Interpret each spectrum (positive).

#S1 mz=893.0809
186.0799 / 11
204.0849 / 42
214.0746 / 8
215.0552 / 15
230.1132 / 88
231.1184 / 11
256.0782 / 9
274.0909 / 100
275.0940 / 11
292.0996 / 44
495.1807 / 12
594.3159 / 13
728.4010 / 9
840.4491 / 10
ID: No confident match or formula. RT = 368 s

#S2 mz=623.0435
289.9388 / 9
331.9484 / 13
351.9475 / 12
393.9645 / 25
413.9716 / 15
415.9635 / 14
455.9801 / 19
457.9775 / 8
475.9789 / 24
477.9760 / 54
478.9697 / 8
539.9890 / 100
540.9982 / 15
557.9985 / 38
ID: Likely inorganic or metal-containing ion. Estimated probability 0.65. RT = 650 s

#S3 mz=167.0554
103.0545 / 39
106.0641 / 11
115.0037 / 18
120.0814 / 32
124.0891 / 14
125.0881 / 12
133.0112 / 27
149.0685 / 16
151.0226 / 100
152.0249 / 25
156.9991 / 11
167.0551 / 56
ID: Unassigned. RT = 323 s

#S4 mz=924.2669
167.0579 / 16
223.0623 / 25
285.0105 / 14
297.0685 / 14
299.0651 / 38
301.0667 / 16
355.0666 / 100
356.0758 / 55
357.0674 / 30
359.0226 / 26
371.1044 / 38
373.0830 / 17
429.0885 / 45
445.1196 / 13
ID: Likely siloxane background ion. Estimated probability 0.95. RT = 574 s

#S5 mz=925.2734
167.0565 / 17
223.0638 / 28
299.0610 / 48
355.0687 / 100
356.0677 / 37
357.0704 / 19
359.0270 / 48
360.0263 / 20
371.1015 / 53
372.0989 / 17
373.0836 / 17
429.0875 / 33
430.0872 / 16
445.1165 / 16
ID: Likely siloxane background ion. Estimated probability 0.95. RT = 738 s

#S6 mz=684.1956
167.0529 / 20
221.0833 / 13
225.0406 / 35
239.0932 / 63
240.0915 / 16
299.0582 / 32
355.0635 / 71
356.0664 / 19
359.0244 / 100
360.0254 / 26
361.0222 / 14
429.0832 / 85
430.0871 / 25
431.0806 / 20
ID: Likely siloxane background ion. Estimated probability 0.95. RT = 694 s

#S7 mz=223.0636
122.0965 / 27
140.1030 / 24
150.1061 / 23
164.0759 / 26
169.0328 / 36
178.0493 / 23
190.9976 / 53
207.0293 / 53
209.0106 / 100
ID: Likely metal adduct ion. Estimated probability 0.67. RT = 551 s

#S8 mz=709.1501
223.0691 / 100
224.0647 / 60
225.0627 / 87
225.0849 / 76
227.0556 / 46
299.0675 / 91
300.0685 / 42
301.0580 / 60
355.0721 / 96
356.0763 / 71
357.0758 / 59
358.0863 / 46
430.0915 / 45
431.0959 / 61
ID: Tentative formulas, best first: C33H29N2O16+, score 0.09. RT = 587 s

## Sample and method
Instrument: maXis
Sample: run type: blank; method: C18 reversed phase, maXis Q-TOF, ESI positive
Title: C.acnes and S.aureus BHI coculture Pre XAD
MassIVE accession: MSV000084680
